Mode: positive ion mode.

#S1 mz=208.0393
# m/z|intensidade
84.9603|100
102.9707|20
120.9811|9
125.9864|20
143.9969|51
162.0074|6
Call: Probably not a sample metabolite as such: calcium adduct ion, CaC7H10N3O2+. Confidence 0.80. Eluted at 6.9 min.

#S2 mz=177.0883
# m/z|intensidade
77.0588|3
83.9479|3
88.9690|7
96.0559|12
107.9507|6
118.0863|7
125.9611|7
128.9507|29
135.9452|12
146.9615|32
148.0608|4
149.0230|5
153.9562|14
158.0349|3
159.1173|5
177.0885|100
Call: Ion formula C7H9N6+; adduct and structure open. May be an in-source fragment. Eluted at 6.9 min.

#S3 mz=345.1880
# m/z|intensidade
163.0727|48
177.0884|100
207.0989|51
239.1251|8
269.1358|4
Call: Ion formula probably C13H25N6O5+. This ion alone may not settle the call. Confidence 0.81. Eluted at 6.9 min.
Assigned peaks: 207.0989: C7H15N2O5+ (C6H10N4 lost) | 239.1251: C9H15N6O2+ (C4H10O3 lost) | 269.1358: C10H17N6O3+ (C3H8O2 lost)

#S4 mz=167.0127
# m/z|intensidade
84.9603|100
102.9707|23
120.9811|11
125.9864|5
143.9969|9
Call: Likely inorganic or metal-containing ion. Confidence 0.80. Eluted at 7.0 min.

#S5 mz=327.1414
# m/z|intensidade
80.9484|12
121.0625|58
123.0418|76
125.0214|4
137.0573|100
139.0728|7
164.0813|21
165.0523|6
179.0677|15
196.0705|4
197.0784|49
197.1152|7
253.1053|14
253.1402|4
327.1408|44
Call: C14H24NaO7+; most likely C14H24O7 as [M+Na]+. No structure assigned. Confidence 0.86. Eluted at 7.1 min.
Assigned peaks: 121.0625: C6H10NaO+ | 123.0418: C5H8NaO2+ | 125.0214: C4H6NaO3+ | 137.0573: C6H10NaO2+ (C8H14O5 lost) | 139.0728: C6H12NaO2+ (C8H12O5 lost) | 165.0523: C7H10NaO3+ (C7H14O4 lost) | 179.0677: C8H12NaO3+ (C6H12O4 lost) | 197.0784: C8H14NaO4+ (C6H10O3 lost) | 197.1152: C9H18NaO3+ (C5H6O4 lost) | 253.1053: C11H18NaO5+ (C3H6O2 lost) | 327.1408: precursor

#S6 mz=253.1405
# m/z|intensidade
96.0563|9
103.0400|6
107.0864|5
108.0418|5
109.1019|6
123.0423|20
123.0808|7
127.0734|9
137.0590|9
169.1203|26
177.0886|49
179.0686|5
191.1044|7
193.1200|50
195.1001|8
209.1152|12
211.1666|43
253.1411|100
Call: Precursor loses C2H4O2 to 193.1200. By mass alone: 109.1019 C8H13+, 96.0563 C4H6N3+. Eluted at 7.1 min.

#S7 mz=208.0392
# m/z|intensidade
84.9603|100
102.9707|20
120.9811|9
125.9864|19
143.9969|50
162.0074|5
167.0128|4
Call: Probably not a sample metabolite as such: calcium adduct ion, CaC7H10N3O2+. Confidence 0.80. Eluted at 7.1 min.

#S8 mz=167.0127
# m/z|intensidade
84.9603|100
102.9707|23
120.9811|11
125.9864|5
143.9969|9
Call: Likely inorganic or metal-containing ion. Confidence 0.80. Eluted at 7.1 min.
